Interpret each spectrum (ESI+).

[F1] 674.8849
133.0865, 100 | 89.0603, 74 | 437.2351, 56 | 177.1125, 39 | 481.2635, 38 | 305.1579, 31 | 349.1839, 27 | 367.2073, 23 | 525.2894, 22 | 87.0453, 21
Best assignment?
Fragments with one fitting formula: 89.0603 C4H9O2+, 87.0453 C4H7O2+. Commonly read as 89.0603 (polyethylene glycol unit), though other structures fit. Elutes at 239 s.

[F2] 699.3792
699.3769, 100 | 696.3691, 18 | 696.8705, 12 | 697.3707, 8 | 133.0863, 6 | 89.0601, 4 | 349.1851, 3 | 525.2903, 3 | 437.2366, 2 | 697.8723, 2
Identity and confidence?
Fragments with one fitting formula: 89.0601 C4H9O2+. Commonly read as 89.0601 (polyethylene glycol unit), though other structures fit. Elutes at 240 s.

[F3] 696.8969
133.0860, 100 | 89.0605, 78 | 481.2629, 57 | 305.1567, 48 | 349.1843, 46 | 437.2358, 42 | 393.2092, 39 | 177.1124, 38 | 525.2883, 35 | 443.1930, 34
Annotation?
Fragments with one fitting formula: 89.0605 C4H9O2+. Commonly read as 89.0605 (polyethylene glycol unit), though other structures fit. Elutes at 240 s.

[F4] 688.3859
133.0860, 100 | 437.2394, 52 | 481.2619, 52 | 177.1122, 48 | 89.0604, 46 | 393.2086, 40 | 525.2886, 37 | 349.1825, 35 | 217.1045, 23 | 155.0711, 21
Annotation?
Fragments with one fitting formula: 89.0604 C4H9O2+. Commonly read as 89.0604 (polyethylene glycol unit), though other structures fit. Elutes at 241 s.

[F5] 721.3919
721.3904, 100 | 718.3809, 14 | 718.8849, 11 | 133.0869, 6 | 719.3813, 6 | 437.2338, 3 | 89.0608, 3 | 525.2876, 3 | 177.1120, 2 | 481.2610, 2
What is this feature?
Fragments with one fitting formula: 133.0869 C6H13O3+, 89.0608 C4H9O2+. Commonly read as 133.0869 (polyethylene glycol unit), 89.0608 (polyethylene glycol unit), though other structures fit. Elutes at 242 s.

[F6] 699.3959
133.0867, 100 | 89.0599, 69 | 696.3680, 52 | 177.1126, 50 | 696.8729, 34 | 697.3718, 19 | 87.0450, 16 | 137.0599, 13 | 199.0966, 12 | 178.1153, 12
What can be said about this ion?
Fragments with one fitting formula: 89.0599 C4H9O2+, 87.0450 C4H7O2+. Commonly read as 89.0599 (polyethylene glycol unit), though other structures fit. Elutes at 242 s.

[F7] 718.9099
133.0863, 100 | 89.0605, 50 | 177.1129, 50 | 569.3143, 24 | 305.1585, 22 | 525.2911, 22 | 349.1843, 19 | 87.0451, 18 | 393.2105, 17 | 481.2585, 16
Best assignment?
Fragments with one fitting formula: 89.0605 C4H9O2+, 87.0451 C4H7O2+. Commonly read as 89.0605 (polyethylene glycol unit), though other structures fit. Elutes at 243 s.

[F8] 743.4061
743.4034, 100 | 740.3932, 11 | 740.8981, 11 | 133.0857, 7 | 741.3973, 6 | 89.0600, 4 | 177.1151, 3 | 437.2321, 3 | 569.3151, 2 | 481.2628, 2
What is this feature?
Fragments with one fitting formula: 89.0600 C4H9O2+. Commonly read as 89.0600 (polyethylene glycol unit), though other structures fit. Elutes at 244 s.

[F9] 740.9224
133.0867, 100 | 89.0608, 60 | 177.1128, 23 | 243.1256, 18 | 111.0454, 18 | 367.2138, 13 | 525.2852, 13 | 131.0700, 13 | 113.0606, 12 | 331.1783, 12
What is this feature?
Fragments with one fitting formula: 133.0867 C6H13O3+, 113.0606 C6H9O2+, 111.0454 C6H7O2+, 89.0608 C4H9O2+. Commonly read as 133.0867 (polyethylene glycol unit), 89.0608 (polyethylene glycol unit), though other structures fit. Elutes at 246 s.

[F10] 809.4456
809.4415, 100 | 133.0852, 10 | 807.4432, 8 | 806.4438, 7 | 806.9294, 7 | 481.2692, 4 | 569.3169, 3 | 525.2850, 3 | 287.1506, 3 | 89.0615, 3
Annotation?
No confident match or formula. Elutes at 249 s.

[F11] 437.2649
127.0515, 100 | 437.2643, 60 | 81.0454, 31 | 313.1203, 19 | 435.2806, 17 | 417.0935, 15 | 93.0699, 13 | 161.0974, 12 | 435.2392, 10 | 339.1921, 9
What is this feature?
Tentative composition C23H37N2O6+. (p = 0.90). Elutes at 250 s.
Peaks: 81.0454 = C4H5N2+; 93.0699 = C7H9+; 127.0515 = C5H7N2O2+; 161.0974 = C11H13O+; 339.1921 = C17H27N2O5+; 437.2643 = precursor

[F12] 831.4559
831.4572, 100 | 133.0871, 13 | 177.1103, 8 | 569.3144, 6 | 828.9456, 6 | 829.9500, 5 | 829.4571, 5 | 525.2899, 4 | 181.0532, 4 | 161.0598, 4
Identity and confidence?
Fragments with one fitting formula: 133.0871 C6H13O3+. Commonly read as 133.0871 (polyethylene glycol unit), though other structures fit. Elutes at 251 s.

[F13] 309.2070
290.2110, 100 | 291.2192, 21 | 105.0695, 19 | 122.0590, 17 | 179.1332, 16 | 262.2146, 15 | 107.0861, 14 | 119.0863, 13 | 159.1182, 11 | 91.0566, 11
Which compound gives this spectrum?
Tentative composition C18H29O4+. Elutes at 255 s.

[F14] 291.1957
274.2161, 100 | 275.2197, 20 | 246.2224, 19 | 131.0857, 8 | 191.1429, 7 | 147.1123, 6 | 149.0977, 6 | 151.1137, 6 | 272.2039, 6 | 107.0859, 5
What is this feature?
Tentative composition C18H27O3+. Much of the strong signal is not assigned to this ion. Elutes at 256 s.

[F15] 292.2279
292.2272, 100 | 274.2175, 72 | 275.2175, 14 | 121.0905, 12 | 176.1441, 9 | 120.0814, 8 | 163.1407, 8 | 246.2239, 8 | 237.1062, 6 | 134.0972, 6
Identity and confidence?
Likely formula C18H29NO2 ([M+H]+, ion C18H30NO2+). A better scan would help confirm this. (p = 0.79). Elutes at 258 s.
Peaks: 120.0814 = C8H10N+; 134.0972 = C9H12N+; 176.1441 = C12H18N+; 246.2239 = C17H28N+; 274.2175 = C18H28NO+; 292.2272 = precursor

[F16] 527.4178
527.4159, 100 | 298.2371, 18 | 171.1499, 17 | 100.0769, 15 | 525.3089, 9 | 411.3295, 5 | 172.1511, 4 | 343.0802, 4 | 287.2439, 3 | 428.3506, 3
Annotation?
Likely formula C28H54N4O5 ([M+H]+, ion C28H55N4O5+). A better scan would help confirm this. (p = 0.90). Elutes at 262 s.
Peaks: 100.0769 = C5H10NO+; 171.1499 = C9H19N2O+; 287.2439 = C14H31N4O2+; 428.3506 = C23H46N3O4+; 527.4159 = precursor

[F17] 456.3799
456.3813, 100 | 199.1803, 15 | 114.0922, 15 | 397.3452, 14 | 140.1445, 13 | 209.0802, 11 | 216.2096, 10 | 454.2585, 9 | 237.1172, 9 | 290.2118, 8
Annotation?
Fragments with one fitting formula: 140.1445 C9H18N+, 114.0922 C6H12NO+. Tentative formulas, best first: C25H50N3O4+ (65% of fragment height). Elutes at 267 s.

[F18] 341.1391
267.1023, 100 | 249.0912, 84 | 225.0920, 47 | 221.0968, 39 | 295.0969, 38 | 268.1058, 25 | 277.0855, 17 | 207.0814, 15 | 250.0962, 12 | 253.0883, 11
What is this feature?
Likely formula C20H20O5 ([M+H]+, ion C20H21O5+). (p = 0.85). Elutes at 271 s.
Peaks: 207.0814 = C15H11O+; 221.0968 = C16H13O+; 225.0920 = C15H13O2+; 249.0912 = C17H13O2+; 253.0883 = C16H13O3+; 267.1023 = C17H15O3+; 277.0855 = C18H13O3+; 295.0969 = C18H15O4+

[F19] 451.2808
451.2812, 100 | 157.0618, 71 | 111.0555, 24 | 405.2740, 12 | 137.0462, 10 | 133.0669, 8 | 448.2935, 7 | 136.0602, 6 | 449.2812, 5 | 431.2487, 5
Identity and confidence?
Tentative composition C24H39N2O6+. (p = 0.57). Elutes at 273 s.
Peaks: 111.0555 = C5H7N2O+; 136.0602 = C4H10NO4+; 157.0618 = C6H9N2O3+; 405.2740 = C23H37N2O4+; 451.2812 = precursor

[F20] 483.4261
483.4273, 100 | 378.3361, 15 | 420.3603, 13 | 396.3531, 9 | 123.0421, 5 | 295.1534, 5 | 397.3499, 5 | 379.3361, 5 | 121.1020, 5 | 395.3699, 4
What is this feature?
Likely formula C27H54N4O3 ([M+H]+, ion C27H55N4O3+). A better scan would help confirm this. (p = 0.74). Elutes at 294 s.
Candidates for C27H54N4O3 [M+H]+, with the chance of each: 6% CN(C)C(=N)NCCCCNC(=O)CCCCCCCCCCCCCCCCCCC(=O)O (in silico); 4% N=C(N)NCCCCNC(=O)CCCCCCCCCCCCCCCCCCCCC(=O)O (in silico); 90% something else
Peaks: 121.1020 = C9H13+; 396.3531 = C27H44N2+•; 420.3603 = C25H46N3O2+; 483.4273 = precursor

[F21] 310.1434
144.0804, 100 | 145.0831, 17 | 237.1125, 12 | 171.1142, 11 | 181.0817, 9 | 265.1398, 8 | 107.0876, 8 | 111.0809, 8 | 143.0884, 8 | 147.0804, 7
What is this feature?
Likely formula C19H19NO3 ([M+H]+, ion C19H20NO3+). A better scan would help confirm this. (p = 0.86). Elutes at 295 s.
Peaks: 111.0809 = C7H11O+; 144.0804 = C10H10N+; 147.0804 = C10H11O+

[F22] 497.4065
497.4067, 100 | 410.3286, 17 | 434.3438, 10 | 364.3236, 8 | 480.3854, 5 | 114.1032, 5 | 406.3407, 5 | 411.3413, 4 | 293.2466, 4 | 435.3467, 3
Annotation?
Not annotated. Elutes at 296 s.

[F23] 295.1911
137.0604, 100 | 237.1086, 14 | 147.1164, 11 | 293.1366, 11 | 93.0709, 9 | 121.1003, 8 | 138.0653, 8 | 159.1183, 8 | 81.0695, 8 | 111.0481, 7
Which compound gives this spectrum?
Likely formula C17H26O4 ([M+H]+, ion C17H27O4+). (p = 0.83). Elutes at 314 s.
Peaks: 81.0695 = C6H9+; 93.0709 = C7H9+; 137.0604 = C8H9O2+; 147.1164 = C11H15+; 159.1183 = C12H15+

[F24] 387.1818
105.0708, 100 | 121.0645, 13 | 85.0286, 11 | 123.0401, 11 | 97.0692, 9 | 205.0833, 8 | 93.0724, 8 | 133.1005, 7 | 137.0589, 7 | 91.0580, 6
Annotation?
Likely formula C22H26O6 ([M+H]+, ion C22H27O6+). A better scan would help confirm this. (p = 0.86). Elutes at 316 s.
Candidates for C22H26O6 [M+H]+, with the chance of each: 46% Cc1ccc(C2OC3COC(c4ccc(C)cc4)OC3C(C(O)CO)O2)cc1; 5% Cc1ccc(C2OCC(C3OC(c4ccc(C)cc4)OC3C(O)CO)O2)cc1; 3% Cc1ccc(C2OCC(C(O)C(O)C3COC(c4ccc(C)cc4)O3)O2)cc1; 46% something else
Peaks: 85.0286 = C4H5O2+; 105.0708 = C8H9+; 121.0645 = C8H9O+

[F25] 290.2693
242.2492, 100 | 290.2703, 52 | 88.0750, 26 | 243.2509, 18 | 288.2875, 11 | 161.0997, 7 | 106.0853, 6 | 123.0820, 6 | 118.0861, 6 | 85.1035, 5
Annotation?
Tentative composition C16H36NO3+. A better scan would help confirm this. (p = 0.83). Elutes at 317 s.
Peaks: 88.0750 = C4H10NO+; 118.0861 = C5H12NO2+; 242.2492 = C15H32NO+; 290.2703 = precursor

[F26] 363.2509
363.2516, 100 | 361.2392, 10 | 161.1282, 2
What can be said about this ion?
Tentative composition C20H36NaO4+. A better scan would help confirm this. Elutes at 335 s.

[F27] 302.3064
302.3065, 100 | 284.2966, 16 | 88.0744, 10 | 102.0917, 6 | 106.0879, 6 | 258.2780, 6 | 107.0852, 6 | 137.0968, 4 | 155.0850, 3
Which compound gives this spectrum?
The ion is C18H40NO2+. Elutes at 352 s.

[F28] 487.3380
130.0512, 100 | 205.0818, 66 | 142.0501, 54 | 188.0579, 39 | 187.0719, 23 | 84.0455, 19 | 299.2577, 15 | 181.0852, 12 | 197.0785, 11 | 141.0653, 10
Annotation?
Likely formula C25H46N2O7 ([M+H]+, ion C25H47N2O7+). Class: Carboxylic acids and derivatives. (p = 0.79). Elutes at 355 s.
Candidates for C25H46N2O7 [M+H]+, with the chance of each: 17% CCCCCCC(O)CCCCCCCCCCC(=O)NC(CCC(=O)NCC(=O)O)C(=O)O (in silico); 83% something else
Peaks: 84.0455 = C4H6NO+; 130.0512 = C5H8NO3+; 141.0653 = C6H9N2O2+; 142.0501 = C6H8NO3+; 187.0719 = C7H11N2O4+; 188.0579 = C10H8N2O2+•; 197.0785 = C5H13N2O6+; 205.0818 = C7H13N2O5+; 299.2577 = C18H35O3+

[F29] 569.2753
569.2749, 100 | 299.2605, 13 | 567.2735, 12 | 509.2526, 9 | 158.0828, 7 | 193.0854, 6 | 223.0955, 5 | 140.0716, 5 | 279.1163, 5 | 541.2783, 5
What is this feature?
Losses from the precursor: C2H4O2 to 509.2526. Fragments with one fitting formula: 140.0716 C7H10NO2+. Elutes at 360 s.

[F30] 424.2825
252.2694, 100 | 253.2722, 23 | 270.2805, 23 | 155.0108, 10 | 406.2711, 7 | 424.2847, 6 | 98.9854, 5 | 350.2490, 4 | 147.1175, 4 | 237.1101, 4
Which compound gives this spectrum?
Probably LPE O-15:1, C20H42NO6P, as [M+H]+. (p = 0.88). Elutes at 373 s.
Peaks: 98.9854 = H4O4P+; 155.0108 = C3H8O5P+; 252.2694 = C17H34N+; 270.2805 = C17H36NO+; 350.2490 = C17H37NO4P+; 406.2711 = C20H41NO5P+; 424.2847 = precursor

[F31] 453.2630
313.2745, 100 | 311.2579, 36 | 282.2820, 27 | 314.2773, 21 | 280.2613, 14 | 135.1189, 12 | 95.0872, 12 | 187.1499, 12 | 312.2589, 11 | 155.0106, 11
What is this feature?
Likely formula C21H41O8P ([M+H]+, ion C21H42O8P+). Class: Glycerophospholipids. A better scan would help confirm this. (p = 0.73). Elutes at 377 s.
Peaks: 155.0106 = C3H8O5P+; 187.1499 = C14H19+; 311.2579 = C19H35O3+; 313.2745 = C19H37O3+

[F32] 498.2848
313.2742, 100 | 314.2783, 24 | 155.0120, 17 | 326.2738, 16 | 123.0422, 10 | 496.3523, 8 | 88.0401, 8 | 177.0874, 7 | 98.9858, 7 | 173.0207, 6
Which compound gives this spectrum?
Tentative composition C22H45NO9P+. Class: Glycerophospholipids. A better scan would help confirm this. (p = 0.77). Elutes at 381 s.
Peaks: 88.0401 = C3H6NO2+; 155.0120 = C3H8O5P+; 173.0207 = C3H10O6P+; 313.2742 = C19H37O3+

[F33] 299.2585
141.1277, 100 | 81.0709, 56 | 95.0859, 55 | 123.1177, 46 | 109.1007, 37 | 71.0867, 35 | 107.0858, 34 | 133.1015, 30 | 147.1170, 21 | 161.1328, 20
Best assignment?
[M+H]+ of C18H34O3; best candidate, uncertain: 10-Oxooctadecanoic acid, CCCCCCCCC(=O)CCCCCCCCC(=O)O. Class: Fatty Acyls. (p = 0.65). Elutes at 434 s.
Candidates for C18H34O3 [M+H]+, with the chance of each: 65% 10-Oxooctadecanoic acid, CCCCCCCCC(=O)CCCCCCCCC(=O)O; 35% something else
Peaks: 71.0867 = C5H11+; 81.0709 = C6H9+; 95.0859 = C7H11+; 107.0858 = C8H11+; 109.1007 = C8H13+; 123.1177 = C9H15+; 133.1015 = C10H13+; 141.1277 = C9H17O+; 147.1170 = C11H15+; 161.1328 = C12H17+

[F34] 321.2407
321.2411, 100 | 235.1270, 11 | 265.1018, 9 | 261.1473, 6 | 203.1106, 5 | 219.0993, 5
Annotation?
Tentative composition C18H34NaO3+. A better scan would help confirm this. Elutes at 435 s.

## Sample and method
Organism or sample type: Rhinoceros unicornis
Acquired on: maXis
Study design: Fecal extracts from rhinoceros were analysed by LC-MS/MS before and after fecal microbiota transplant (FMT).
Extract: methanol
Material: feces
Method: maXis C18 UHPLC positive
Study: SD Zoo - Rhino FMT - Maxis
Keywords: Rhino, fecal
